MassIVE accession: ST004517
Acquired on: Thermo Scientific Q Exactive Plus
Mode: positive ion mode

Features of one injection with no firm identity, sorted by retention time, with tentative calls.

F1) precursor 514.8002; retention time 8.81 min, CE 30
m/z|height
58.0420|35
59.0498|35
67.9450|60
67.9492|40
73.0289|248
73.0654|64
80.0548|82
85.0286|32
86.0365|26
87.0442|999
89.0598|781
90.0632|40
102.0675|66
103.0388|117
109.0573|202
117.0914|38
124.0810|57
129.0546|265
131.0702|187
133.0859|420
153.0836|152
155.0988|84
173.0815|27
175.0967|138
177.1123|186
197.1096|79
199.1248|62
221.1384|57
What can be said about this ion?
Small ions: 129.0546 C6H9O3+, 89.0598 C4H9O2+, 87.0442 C4H7O2+. Formula: undetermined. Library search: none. The spectrum may be mixed.

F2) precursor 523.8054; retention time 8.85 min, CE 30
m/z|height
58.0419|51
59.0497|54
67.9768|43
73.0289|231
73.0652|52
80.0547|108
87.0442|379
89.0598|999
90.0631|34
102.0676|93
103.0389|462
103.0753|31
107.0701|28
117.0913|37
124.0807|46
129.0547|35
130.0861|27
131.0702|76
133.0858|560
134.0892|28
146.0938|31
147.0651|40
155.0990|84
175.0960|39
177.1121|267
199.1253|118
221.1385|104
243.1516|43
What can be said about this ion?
Small ions: 103.0389 C4H7O3+, 89.0598 C4H9O2+, 87.0442 C4H7O2+. Formula: undetermined. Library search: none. The spectrum may be mixed.

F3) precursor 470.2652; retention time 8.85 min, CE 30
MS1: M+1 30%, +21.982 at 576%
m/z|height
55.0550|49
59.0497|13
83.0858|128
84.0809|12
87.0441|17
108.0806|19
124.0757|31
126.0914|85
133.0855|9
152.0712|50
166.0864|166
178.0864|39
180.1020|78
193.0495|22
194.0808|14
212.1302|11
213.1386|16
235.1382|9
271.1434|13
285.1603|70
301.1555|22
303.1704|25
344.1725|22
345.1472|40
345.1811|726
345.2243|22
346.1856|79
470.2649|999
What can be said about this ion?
Tentative composition C26H36N3O5+. Possibly formed in the source.
